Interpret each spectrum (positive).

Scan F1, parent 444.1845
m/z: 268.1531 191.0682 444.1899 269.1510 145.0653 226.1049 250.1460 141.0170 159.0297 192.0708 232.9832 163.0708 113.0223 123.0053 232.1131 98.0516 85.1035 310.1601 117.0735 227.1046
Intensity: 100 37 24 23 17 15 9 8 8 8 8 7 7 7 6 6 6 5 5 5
label: [C14H22NO4+] [C11H11O3+] - [C18H21O2+] [C10H9O+] [C11H16NO4+] - [C6H5O4+] - - - - [C5H5O3+] - [C17H14N+] - - - - [C15H15O2+]
-> Tentatively CC(C)NCC(COc1ccc(CC(=O)O)cc1)OC1OC(C(=O)O)C(O)C(O)C1O or a related isomer (C20H29NO10, [M+H]+). Retention time: 118 s.
Candidates for C20H29NO10 [M+H]+, with the chance of each: CC(C)NCC(COc1ccc(CC(=O)O)cc1)OC1OC(C(=O)O)C(O)C(O)C1O, p=67% | CC(C)NCC(O)COc1ccc(CC(=O)OC2OC(C(=O)O)C(O)C(O)C2O)cc1 (in silico), p=3% | not listed, p=30%

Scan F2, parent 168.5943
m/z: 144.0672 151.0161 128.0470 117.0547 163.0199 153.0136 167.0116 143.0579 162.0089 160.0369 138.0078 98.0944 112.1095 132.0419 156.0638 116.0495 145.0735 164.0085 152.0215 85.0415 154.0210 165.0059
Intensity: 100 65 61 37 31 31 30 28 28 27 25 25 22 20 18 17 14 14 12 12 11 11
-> Unknown. Retention time: 124 s.

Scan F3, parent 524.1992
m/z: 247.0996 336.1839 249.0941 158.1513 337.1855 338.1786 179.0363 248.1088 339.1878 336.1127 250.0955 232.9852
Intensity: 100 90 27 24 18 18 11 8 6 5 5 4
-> Formula candidates: C25H31N3NaO8+, score 0.09. Retention time: 127 s.

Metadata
Organism: Homo sapiens
Mass spectrometer: maXis
Material: plasma
Data set: S aureus infection biomarkers
Repository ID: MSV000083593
